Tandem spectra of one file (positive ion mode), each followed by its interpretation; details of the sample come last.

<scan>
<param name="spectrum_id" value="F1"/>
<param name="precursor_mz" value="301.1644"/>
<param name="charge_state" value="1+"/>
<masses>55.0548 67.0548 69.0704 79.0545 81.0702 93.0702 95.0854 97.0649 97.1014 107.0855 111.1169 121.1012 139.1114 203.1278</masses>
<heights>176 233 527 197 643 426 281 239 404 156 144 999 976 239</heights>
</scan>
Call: Fragments with one fitting formula: 111.1169 C8H15+, 107.0855 C8H11+, 97.1014 C7H13+, 95.0854 C7H11+, 93.0702 C7H9+, 81.0702 C6H9+, 79.0545 C6H7+, 69.0704 C5H9+, 67.0548 C5H7+, 55.0548 C4H7+. No confident formula. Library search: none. Retention time: 3.3 min.

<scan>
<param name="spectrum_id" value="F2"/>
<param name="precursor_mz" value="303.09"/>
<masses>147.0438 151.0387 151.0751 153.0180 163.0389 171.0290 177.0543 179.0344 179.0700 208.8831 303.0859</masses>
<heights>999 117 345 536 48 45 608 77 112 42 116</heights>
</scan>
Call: No confident formula. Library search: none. Retention time: 3.3 min.

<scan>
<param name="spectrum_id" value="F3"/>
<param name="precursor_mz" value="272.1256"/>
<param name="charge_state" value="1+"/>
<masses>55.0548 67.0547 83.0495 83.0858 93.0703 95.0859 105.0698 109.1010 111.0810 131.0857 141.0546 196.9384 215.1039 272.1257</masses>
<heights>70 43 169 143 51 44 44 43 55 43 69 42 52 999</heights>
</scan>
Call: Fragments with one fitting formula: 131.0857 C10H11+, 111.0810 C7H11O+, 109.1010 C8H13+, 105.0698 C8H9+, 95.0859 C7H11+, 93.0703 C7H9+, 83.0858 C6H11+, 83.0495 C5H7O+, 67.0547 C5H7+, 55.0548 C4H7+. No confident formula. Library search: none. Retention time: 3.4 min.

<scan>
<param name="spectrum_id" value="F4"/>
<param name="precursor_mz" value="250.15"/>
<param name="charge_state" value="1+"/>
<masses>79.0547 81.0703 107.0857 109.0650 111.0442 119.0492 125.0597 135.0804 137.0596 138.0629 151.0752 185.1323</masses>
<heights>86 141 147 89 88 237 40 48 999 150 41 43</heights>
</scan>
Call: No confident formula. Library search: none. Retention time: 3.4 min.

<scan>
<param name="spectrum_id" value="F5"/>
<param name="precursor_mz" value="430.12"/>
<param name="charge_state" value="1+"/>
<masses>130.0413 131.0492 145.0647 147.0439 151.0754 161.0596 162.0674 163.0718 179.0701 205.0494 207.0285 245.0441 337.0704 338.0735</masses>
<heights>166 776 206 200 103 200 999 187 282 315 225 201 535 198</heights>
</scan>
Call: Ion formula probably C22H21O9+. What was isolated is the M+1 isotope of that ion. Retention time: 3.6 min.

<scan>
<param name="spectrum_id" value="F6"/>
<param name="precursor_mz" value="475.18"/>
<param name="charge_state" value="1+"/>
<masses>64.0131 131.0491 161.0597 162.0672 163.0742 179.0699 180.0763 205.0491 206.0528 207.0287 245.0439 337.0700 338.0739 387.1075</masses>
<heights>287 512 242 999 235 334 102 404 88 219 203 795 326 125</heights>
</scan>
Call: Likely formula C24H24O9 ([M+NH4]+, ion C24H28NO9+). Likely class: Coumarinolignans. What was isolated is the M+1 isotope of that ion. Retention time: 3.6 min.

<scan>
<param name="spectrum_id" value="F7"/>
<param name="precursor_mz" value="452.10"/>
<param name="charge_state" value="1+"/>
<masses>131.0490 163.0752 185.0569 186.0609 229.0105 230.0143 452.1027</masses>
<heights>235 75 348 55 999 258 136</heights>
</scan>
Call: No confident formula. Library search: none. Retention time: 3.6 min.

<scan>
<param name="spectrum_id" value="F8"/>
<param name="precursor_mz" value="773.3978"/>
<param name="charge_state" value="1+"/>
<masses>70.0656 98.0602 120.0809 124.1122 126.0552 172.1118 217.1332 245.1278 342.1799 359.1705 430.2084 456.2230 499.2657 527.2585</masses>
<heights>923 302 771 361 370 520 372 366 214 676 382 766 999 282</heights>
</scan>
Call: Fragments with one fitting formula: 172.1118 C12H14N+, 124.1122 C8H14N+, 120.0809 C8H10N+, 70.0656 C4H8N+. No confident formula. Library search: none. Retention time: 3.6 min.

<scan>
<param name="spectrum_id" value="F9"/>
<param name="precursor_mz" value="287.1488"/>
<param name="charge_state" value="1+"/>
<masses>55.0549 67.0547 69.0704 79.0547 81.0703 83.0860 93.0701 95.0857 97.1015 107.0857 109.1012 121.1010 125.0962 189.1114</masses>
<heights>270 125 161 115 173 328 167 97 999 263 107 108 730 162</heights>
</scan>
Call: Fragments with one fitting formula: 109.1012 C8H13+, 107.0857 C8H11+, 97.1015 C7H13+, 95.0857 C7H11+, 93.0701 C7H9+, 83.0860 C6H11+, 81.0703 C6H9+, 79.0547 C6H7+, 69.0704 C5H9+, 67.0547 C5H7+, 55.0549 C4H7+. No confident formula. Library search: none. Retention time: 3.7 min.

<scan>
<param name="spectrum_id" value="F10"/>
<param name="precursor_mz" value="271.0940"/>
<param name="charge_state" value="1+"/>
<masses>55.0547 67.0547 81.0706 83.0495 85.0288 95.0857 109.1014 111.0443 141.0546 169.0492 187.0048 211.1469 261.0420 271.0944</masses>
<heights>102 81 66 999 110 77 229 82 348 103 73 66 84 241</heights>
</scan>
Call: Fragments with one fitting formula: 109.1014 C8H13+, 95.0857 C7H11+, 85.0288 C4H5O2+, 83.0495 C5H7O+, 81.0706 C6H9+, 67.0547 C5H7+, 55.0547 C4H7+. No confident formula. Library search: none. Retention time: 3.8 min.

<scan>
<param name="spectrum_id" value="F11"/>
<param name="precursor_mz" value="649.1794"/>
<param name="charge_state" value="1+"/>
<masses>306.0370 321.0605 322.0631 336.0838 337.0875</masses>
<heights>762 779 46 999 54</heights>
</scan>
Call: No confident formula. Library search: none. Retention time: 3.8 min.

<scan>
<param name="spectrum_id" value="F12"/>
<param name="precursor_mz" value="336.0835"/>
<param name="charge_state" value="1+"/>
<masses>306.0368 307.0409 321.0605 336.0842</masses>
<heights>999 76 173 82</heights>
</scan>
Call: No confident formula. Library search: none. Retention time: 3.8 min.

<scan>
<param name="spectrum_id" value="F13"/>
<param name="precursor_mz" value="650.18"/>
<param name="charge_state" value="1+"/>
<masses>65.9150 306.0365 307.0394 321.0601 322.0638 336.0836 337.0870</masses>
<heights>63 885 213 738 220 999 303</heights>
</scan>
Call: Ion formula probably C34H30N2NaO10+. What was isolated is the M+1 isotope of that ion. Retention time: 3.8 min.

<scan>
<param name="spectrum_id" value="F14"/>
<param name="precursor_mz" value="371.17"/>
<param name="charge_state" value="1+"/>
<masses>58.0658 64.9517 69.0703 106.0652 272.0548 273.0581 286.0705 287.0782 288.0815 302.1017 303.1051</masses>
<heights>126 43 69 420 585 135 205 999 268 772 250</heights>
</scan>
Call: Ion formula probably C21H24NO5+. What was isolated is the M+1 isotope of that ion. Retention time: 3.8 min.

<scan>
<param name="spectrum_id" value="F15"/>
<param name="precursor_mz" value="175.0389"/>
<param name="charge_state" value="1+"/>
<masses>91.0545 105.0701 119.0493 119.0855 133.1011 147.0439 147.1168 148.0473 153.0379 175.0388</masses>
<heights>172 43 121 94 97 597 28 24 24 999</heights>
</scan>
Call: No confident formula. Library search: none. Retention time: 3.8 min.

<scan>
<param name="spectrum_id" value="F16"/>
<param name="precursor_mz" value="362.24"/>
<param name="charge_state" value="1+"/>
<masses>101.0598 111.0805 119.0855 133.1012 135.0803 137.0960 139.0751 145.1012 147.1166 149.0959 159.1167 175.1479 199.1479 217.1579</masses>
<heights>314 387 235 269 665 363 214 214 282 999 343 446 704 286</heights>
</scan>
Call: Fragments with one fitting formula: 159.1167 C12H15+, 145.1012 C11H13+, 119.0855 C9H11+. No confident formula. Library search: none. Retention time: 4.0 min.

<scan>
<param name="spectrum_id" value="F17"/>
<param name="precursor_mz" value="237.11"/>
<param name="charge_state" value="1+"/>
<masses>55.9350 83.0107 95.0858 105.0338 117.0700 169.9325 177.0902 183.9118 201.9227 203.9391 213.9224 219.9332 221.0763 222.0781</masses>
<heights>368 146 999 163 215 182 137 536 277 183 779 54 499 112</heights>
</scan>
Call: Fragments with one fitting formula: 95.0858 C7H11+. No confident formula. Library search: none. Retention time: 4.0 min.

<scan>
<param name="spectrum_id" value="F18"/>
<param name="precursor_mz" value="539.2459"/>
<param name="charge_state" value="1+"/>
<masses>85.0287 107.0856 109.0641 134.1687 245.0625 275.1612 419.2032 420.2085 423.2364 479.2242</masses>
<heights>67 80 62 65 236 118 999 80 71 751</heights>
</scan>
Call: Fragments with one fitting formula: 107.0856 C8H11+, 85.0287 C4H5O2+. No confident formula. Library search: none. Retention time: 4.1 min.

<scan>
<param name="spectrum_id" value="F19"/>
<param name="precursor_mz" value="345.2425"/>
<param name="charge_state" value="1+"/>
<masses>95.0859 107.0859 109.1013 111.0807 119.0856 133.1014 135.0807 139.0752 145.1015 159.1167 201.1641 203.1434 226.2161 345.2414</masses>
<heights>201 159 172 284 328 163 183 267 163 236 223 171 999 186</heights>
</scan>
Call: Fragments with one fitting formula: 159.1167 C12H15+, 145.1015 C11H13+, 135.0807 C9H11O+, 119.0856 C9H11+, 109.1013 C8H13+, 107.0859 C8H11+, 95.0859 C7H11+. No confident formula. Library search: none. Retention time: 4.2 min.

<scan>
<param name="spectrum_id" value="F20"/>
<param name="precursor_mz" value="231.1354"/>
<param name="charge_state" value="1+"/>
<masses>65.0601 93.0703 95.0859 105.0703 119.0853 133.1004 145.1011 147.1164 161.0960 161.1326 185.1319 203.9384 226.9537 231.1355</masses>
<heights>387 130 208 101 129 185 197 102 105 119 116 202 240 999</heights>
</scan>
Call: Fragments with one fitting formula: 161.1326 C12H17+, 119.0853 C9H11+, 105.0703 C8H9+, 95.0859 C7H11+, 93.0703 C7H9+. No confident formula. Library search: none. Retention time: 4.2 min.

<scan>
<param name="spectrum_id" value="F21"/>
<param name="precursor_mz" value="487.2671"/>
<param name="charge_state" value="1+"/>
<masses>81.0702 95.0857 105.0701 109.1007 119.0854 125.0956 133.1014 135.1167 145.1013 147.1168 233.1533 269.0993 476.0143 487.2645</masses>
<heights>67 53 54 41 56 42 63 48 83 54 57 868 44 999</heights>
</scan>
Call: Fragments with one fitting formula: 145.1013 C11H13+, 119.0854 C9H11+, 105.0701 C8H9+, 95.0857 C7H11+, 81.0702 C6H9+. No confident formula. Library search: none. Retention time: 4.3 min.

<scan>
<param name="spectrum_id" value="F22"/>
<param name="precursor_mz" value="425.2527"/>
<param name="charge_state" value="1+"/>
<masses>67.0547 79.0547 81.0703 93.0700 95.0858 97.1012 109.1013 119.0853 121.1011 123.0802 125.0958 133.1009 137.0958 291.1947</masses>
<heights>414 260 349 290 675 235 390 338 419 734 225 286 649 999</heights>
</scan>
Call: Fragments with one fitting formula: 119.0853 C9H11+, 109.1013 C8H13+, 97.1012 C7H13+, 95.0858 C7H11+, 93.0700 C7H9+, 81.0703 C6H9+, 79.0547 C6H7+, 67.0547 C5H7+. No confident formula. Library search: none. Retention time: 4.4 min.

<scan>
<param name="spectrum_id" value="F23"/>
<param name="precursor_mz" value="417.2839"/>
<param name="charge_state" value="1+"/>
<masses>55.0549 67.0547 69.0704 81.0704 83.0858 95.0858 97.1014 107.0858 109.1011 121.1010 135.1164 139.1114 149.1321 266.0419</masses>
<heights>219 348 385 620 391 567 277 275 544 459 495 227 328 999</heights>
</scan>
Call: Fragments with one fitting formula: 149.1321 C11H17+, 109.1011 C8H13+, 107.0858 C8H11+, 97.1014 C7H13+, 95.0858 C7H11+, 83.0858 C6H11+, 81.0704 C6H9+, 69.0704 C5H9+, 67.0547 C5H7+, 55.0549 C4H7+. No confident formula. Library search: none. Retention time: 4.5 min.

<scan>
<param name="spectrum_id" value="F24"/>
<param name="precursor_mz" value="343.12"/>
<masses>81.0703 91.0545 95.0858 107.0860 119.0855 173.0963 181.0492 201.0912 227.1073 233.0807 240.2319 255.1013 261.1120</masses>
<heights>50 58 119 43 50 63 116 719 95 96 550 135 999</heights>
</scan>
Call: Fragments with one fitting formula: 95.0858 C7H11+, 91.0545 C7H7+, 81.0703 C6H9+. No confident formula. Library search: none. Retention time: 4.5 min.

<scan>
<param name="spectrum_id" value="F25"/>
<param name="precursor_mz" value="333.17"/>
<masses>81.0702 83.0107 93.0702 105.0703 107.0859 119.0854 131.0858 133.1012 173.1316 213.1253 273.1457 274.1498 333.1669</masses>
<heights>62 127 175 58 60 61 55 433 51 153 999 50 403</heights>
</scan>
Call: Fragments with one fitting formula: 131.0858 C10H11+, 119.0854 C9H11+, 107.0859 C8H11+, 105.0703 C8H9+, 93.0702 C7H9+, 81.0702 C6H9+. No confident formula. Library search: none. Retention time: 4.6 min.

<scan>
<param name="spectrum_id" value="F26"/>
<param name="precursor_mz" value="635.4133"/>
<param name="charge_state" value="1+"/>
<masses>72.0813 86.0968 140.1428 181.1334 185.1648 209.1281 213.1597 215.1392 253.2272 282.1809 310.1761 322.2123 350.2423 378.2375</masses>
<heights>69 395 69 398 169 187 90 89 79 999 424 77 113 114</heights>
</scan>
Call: Fragments with one fitting formula: 140.1428 C9H18N+, 86.0968 C5H12N+, 72.0813 C4H10N+. No confident formula. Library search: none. Retention time: 4.6 min.

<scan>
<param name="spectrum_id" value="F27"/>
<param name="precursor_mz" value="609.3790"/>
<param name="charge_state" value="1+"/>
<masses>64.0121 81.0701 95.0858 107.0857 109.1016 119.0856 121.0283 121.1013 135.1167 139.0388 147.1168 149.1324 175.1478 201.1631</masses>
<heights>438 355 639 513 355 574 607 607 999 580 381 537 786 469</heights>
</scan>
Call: Fragments with one fitting formula: 149.1324 C11H17+, 119.0856 C9H11+, 109.1016 C8H13+, 107.0857 C8H11+, 95.0858 C7H11+, 81.0701 C6H9+. No confident formula. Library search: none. Retention time: 4.7 min.

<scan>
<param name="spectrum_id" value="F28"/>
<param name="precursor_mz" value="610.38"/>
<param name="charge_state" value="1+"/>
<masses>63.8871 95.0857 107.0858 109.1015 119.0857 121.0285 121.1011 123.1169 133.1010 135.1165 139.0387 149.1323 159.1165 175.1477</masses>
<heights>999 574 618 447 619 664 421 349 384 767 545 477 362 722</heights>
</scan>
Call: Likely formula C37H52O7 ([M+H]+, ion C37H53O7+). What was isolated is the M+1 isotope of that ion. Retention time: 4.7 min.

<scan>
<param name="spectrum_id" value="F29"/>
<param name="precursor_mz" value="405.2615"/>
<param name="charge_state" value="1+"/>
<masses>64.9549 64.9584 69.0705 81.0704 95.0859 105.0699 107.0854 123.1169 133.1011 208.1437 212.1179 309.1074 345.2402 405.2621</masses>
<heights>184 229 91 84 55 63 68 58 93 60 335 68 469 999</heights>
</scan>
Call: Fragments with one fitting formula: 107.0854 C8H11+, 105.0699 C8H9+, 95.0859 C7H11+, 81.0704 C6H9+, 69.0705 C5H9+. No confident formula. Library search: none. Retention time: 4.7 min.

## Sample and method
Species: Euphorbiaceae
Mass spectrometer: Q-Exactive Plus
Preparation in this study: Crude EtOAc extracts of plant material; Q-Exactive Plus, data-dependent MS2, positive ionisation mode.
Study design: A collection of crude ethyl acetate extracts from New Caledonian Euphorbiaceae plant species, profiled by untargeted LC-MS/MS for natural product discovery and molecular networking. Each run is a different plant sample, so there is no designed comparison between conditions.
Extract: ethyl acetate
Setting: New Caledonia
Method: Q-Exactive Plus, ddMS2, positive mode
Material: plant crude extract
Study: New Caledonian Euphorbiaceae part1
